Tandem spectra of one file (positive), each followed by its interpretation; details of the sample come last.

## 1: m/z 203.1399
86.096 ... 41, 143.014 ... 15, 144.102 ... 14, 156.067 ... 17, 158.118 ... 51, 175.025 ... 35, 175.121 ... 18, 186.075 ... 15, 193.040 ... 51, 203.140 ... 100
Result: Ion formula probably C9H19N2O3+. Observed at 0.8 min.

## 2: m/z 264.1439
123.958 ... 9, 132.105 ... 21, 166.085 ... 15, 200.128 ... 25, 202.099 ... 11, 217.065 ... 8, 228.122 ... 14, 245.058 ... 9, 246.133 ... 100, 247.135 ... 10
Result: Ion formula probably C11H22NO6+. A better scan would help confirm this. Observed at 0.6 min.
Peak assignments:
  200.128 C10H18NO3+ (CH2O2 + H2O lost)
  228.122 C11H18NO4+ (2 H2O lost)
  246.133 C11H20NO5+ (H2O lost)

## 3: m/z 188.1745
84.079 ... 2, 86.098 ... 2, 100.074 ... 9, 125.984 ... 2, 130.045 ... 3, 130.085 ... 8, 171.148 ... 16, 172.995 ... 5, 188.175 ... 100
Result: [M+H]+ of C9H21N3O; a weak lead is N1-Acetylspermidine, CC(=O)NCCCNCCCCN or something close to it. A better scan would help confirm this. Observed at 0.3 min.
Chance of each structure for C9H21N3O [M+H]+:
  N1-Acetylspermidine, CC(=O)NCCCNCCCCN (0.31)
  N8-Acetylspermidine, CC(=O)NCCCCNCCCN (0.03)
  not listed (0.66)
Peak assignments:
  100.074 C5H10NO+ (C4H12N2 lost)
  171.148 C9H19N2O+ (NH3 lost)
  188.175 C9H22N3O+ (precursor)

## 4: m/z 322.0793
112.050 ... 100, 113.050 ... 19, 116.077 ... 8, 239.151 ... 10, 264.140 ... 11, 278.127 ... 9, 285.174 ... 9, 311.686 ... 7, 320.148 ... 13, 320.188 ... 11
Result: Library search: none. Candidate ion formulas, none certain: C10H17N3O7P+ (score 0.15, explains 54%). Fragments with one fitting formula: 112.050 C4H6N3O+. Observed at 0.8 min.

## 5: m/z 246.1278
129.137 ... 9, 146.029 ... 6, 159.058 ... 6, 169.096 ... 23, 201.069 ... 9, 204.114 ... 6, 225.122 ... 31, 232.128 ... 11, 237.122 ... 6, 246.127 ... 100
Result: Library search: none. Formula: undetermined. Losses from the precursor: C2H7N to 201.069. Observed at 0.8 min.

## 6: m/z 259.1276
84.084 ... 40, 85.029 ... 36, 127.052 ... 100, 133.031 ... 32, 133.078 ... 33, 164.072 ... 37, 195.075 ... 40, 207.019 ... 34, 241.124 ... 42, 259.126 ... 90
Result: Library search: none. Formula: undetermined. Fragments with one fitting formula: 85.029 C4H5O2+. Observed at 1.0 min.

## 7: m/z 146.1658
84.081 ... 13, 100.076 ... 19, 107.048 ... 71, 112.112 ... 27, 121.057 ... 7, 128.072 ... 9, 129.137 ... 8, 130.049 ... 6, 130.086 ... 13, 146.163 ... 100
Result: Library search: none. Formula: undetermined. Observed at 0.9 min.

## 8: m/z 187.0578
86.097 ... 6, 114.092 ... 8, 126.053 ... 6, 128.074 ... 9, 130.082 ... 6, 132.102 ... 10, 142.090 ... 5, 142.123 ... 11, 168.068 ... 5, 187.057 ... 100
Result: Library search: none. Formula: undetermined. Observed at 0.4 min.

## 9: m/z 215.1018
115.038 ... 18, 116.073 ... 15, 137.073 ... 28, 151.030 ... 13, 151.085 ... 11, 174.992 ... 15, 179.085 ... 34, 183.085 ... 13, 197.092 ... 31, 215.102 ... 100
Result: Ion formula probably C9H15N2O4+. A better scan would help confirm this. Observed at 0.6 min.

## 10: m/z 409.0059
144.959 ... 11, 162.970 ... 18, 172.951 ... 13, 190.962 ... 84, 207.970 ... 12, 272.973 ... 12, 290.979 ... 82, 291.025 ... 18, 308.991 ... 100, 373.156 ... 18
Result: Reads as inorganic or metal-containing ion. Observed at 0.5 min.

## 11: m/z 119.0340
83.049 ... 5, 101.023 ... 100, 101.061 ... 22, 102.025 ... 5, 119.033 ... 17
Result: Ion C4H7O4+, likely [M+H]+ of C4H6O4; structure open. A better scan would help confirm this. Observed at 0.5 min.
Chance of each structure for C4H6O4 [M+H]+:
  Erythronolactone, O=C1OCC(O)C1O (0.13)
  not listed (0.87)
Peak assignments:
  101.023 C4H5O3+ (H2O lost)
  119.033 C4H7O4+ (precursor)

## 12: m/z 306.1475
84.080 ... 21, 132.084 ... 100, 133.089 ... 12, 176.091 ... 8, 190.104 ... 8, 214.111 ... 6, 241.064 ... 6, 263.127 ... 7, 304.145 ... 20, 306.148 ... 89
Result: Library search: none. Formula: undetermined. Fragments with one fitting formula: 84.080 C5H10N+. Observed at 0.6 min.

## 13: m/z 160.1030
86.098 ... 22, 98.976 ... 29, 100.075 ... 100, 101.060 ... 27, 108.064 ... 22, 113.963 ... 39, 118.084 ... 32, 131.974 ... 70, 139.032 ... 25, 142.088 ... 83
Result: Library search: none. Formula: undetermined. Observed at 0.6 min.

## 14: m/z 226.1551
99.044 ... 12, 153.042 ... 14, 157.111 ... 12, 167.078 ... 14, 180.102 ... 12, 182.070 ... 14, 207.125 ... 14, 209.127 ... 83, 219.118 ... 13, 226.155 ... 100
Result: Ion formula probably C11H20N3O2+. Observed at 0.9 min.

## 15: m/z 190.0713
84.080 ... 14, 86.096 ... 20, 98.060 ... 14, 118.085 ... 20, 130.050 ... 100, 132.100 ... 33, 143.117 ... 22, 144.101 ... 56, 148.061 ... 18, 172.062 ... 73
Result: Ion C7H12NO5+, likely [M+H]+ of C7H11NO5; structure open. Observed at 0.5 min.

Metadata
Organism: Mus musculus
Mass spectrometer: maXis
Preparation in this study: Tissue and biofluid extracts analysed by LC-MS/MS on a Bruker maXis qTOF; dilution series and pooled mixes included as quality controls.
Treatment: poly I:C, Streptococcus
Material: cecum
Title: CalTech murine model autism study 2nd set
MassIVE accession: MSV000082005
